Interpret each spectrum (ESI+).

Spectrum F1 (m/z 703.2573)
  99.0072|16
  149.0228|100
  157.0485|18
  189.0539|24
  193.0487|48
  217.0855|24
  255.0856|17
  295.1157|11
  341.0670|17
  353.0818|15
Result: Likely formula C33H44O15 ([M+Na]+, ion C33H44NaO15+). A better scan would help confirm this. (p = 0.70). RT = 17.7 min.
Peaks:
- 341.0670: C9H18NaO12+
- 295.1157: C13H20NaO6+
- 255.0856: C12H15O6+
- 217.0855: C13H13O3+
- 193.0487: C10H9O4+
- 189.0539: C11H9O3+
- 157.0485: C7H9O4+
- 149.0228: C8H5O3+
- 99.0072: C4H3O3+

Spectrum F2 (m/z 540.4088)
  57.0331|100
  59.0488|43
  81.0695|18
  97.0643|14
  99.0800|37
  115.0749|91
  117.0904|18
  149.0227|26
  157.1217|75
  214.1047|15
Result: Likely formula C27H54O9 ([M+NH4]+, ion C27H58NO9+). Likely class: Organooxygen compounds. (p = 0.88). RT = 17.7 min.
Peaks:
- 157.1217: C9H17O2+
- 149.0227: C8H5O3+
- 117.0904: C6H13O2+
- 115.0749: C6H11O2+
- 99.0800: C6H11O+
- 97.0643: C6H9O+
- 81.0695: C6H9+
- 59.0488: C3H7O+
- 57.0331: C3H5O+
Structure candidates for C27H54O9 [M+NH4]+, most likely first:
- C=CCOCC(C)OCC(C)OCC(C)OCC(C)OCC(C)OCC(C)OCC(C)OCC(C)O (in silico) (19%)
- C=CCOC(C)COC(C)COC(C)COC(C)COC(C)COC(C)COC(C)COC(C)CO (in silico) (3%)
- not listed (78%)

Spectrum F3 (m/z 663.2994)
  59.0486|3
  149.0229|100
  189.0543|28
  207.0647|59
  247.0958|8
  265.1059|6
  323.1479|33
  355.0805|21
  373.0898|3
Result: Likely formula C34H46O13 ([M+H]+, ion C34H47O13+). Likely class: Carboxylic acids and derivatives. (p = 0.82). RT = 17.8 min.
Peaks:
- 355.0805: C19H15O7+
- 323.1479: C17H23O6+
- 265.1059: C14H17O5+
- 247.0958: C14H15O4+
- 207.0647: C11H11O4+
- 189.0543: C11H9O3+
- 149.0229: C8H5O3+

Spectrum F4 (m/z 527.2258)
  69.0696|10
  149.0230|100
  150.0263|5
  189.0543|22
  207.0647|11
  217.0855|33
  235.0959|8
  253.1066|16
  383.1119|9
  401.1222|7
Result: Best ion formula, uncertain: C29H35O9+. (p = 0.64). RT = 18.0 min.
Peaks:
- 401.1222: C21H21O8+
- 383.1119: C21H19O7+
- 253.1066: C13H17O5+
- 235.0959: C13H15O4+
- 217.0855: C13H13O3+
- 207.0647: C11H11O4+
- 189.0543: C11H9O3+
- 149.0230: C8H5O3+
- 69.0696: C5H9+

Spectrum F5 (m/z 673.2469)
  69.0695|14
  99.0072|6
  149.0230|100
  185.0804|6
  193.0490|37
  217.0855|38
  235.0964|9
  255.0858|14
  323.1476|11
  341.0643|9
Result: Best ion formula, uncertain: C34H41O14+. (p = 0.51). RT = 18.1 min.
Peaks:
- 341.0643: C18H13O7+
- 323.1476: C17H23O6+
- 255.0858: C12H15O6+
- 235.0964: C13H15O4+
- 217.0855: C13H13O3+
- 193.0490: C10H9O4+
- 185.0804: C9H13O4+
- 149.0230: C8H5O3+
- 99.0072: C4H3O3+
- 69.0695: C5H9+

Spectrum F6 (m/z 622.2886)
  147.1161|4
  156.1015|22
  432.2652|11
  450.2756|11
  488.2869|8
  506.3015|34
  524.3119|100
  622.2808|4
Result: Neutral losses: H3PO4 to 524.3119. Small ions: 156.1015 C8H14NO2+. No confident formula. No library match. RT = 18.1 min

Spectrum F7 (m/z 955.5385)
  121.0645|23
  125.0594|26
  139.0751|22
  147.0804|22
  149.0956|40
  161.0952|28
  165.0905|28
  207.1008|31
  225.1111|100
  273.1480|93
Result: Small ions: 149.0956 C10H13O+, 125.0594 C7H9O2+, 121.0645 C8H9O+. No confident formula. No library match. RT = 18.1 min

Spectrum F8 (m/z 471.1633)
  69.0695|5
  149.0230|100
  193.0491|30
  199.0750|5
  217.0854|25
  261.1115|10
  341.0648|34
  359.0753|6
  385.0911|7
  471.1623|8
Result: Tentative formulas, best first: C25H27O9+ (100% of fragment height); C17H31N2O11S+ (100% of fragment height). Assuming C25H27O9+: assigned ions: 385.0911 C20H17O8+, 359.0753 C18H15O8+, 341.0648 C18H13O7+, 261.1115 C15H17O4+, 217.0854 C13H13O3+, 199.0750 C13H11O2+, 193.0491 C10H9O4+, 149.0230 C8H5O3+, 69.0695 C5H9+. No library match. RT = 18.2 min

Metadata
Acquired on: Q Exactive
Study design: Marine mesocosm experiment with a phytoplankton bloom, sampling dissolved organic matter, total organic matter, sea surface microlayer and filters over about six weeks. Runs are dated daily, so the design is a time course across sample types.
Sample metadata: run type: blank
Project: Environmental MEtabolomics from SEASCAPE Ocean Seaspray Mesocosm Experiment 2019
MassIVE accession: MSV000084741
